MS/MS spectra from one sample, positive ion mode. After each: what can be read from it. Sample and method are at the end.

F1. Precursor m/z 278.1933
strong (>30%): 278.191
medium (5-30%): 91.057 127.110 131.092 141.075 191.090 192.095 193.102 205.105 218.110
Composition C20H24N+; not identified further. Retention time: 8.1 min.

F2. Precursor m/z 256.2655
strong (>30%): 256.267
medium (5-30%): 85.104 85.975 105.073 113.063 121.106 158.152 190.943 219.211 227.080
Tentative composition C16H34NO+. Retention time: 8.0 min.

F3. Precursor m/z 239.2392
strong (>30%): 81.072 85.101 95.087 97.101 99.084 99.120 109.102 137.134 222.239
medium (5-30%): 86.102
Tentative composition C16H31O+. Retention time: 7.7 min.

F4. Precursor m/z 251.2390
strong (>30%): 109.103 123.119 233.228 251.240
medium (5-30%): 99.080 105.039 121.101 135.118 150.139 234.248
Composition C17H31O+; not identified further. Retention time: 7.5 min.

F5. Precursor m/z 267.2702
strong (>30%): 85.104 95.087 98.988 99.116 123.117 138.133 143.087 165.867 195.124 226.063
Tentative composition C18H35O+. Retention time: 8.2 min.

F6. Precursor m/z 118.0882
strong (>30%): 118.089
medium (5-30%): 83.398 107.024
Tentative composition C5H12NO2+. This scan alone may not settle the call. Retention time: 8.2 min.

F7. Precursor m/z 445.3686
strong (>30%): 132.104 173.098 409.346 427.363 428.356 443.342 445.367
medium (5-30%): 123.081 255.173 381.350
Tentative composition C29H49O3+. This scan alone may not settle the call. Retention time: 7.9 min.

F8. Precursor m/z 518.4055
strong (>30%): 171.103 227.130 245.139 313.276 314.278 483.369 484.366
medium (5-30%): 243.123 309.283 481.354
Composition C28H56NO7+; not identified further. Class: Glycerolipids. This scan alone may not settle the call. Confidence 0.98. Retention time: 7.9 min.
Annotated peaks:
- 484.366 = C27H50NO6+ loss of CH6O
- 483.369 = C28H51O6+ loss of H2O + NH3
- 313.276 = C19H37O3+
- 309.283 = C20H37O2+
- 245.139 = C12H21O5+
- 243.123 = C12H19O5+
- 227.130 = C12H19O4+
- 171.103 = C9H15O3+

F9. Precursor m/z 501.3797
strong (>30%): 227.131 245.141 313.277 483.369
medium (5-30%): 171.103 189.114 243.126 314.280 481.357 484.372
Tentative composition C28H53O7+. Retention time: 7.8 min.
Annotated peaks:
- 483.369 = C28H51O6+ loss of H2O
- 313.277 = C19H37O3+ loss of C9H16O4
- 245.141 = C12H21O5+
- 243.126 = C12H19O5+
- 227.131 = C12H19O4+
- 189.114 = C9H17O4+
- 171.103 = C9H15O3+

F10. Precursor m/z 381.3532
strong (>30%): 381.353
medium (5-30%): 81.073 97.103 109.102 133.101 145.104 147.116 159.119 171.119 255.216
Tentative composition C28H45+. Retention time: 8.2 min.

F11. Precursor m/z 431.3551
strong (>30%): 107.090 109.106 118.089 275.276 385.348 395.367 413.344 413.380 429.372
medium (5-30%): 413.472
Tentative composition C28H47O3+. Some main peaks are unassigned, so the spectrum may be mixed. Retention time: 8.0 min.

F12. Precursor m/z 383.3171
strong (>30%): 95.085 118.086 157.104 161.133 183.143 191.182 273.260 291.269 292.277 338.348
Tentative composition C23H43O4+. Some main peaks are unassigned, so the spectrum may be mixed. Retention time: 7.5 min.

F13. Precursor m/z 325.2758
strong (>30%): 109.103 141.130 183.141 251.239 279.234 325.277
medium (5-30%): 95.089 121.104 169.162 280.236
C20H37O3+; most likely C20H36O3 as [M+H]+. No structure assigned. Confidence 0.84. Retention time: 7.5 min.
Annotated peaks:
- 325.277 = precursor
- 279.234 = C18H31O2+ loss of C2H6O
- 251.239 = C17H31O+ loss of C3H6O2
- 183.141 = C11H19O2+ loss of C9H18O
- 169.162 = C11H21O+ loss of C9H16O2
- 141.130 = C9H17O+ loss of C11H20O2
- 109.103 = C8H13+

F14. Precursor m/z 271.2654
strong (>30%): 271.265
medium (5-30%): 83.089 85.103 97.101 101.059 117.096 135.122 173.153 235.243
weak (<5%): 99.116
Tentative composition C17H35O2+. Retention time: 7.9 min.

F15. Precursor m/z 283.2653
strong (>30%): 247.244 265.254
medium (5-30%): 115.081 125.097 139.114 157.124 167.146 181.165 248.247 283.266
Probably FA 18:1, C18H34O2, as [M+H]+. Confidence 0.86. Retention time: 7.7 min.
Annotated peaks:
- 283.266 = precursor
- 265.254 = C18H33O+ loss of H2O
- 247.244 = C18H31+ loss of 2 H2O
- 167.146 = C11H19O+ loss of C7H16O
- 157.124 = C9H17O2+ loss of C9H18
- 139.114 = C9H15O+ loss of C9H20O
- 125.097 = C8H13O+ loss of C10H22O

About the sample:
Source: Homo sapiens
MS platform: maXis
Preparation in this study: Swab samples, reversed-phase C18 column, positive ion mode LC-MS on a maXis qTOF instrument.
Method: C18 column, positive mode, maXis
Material: swab, ear
Title: Surferbiome Morocco
Accession: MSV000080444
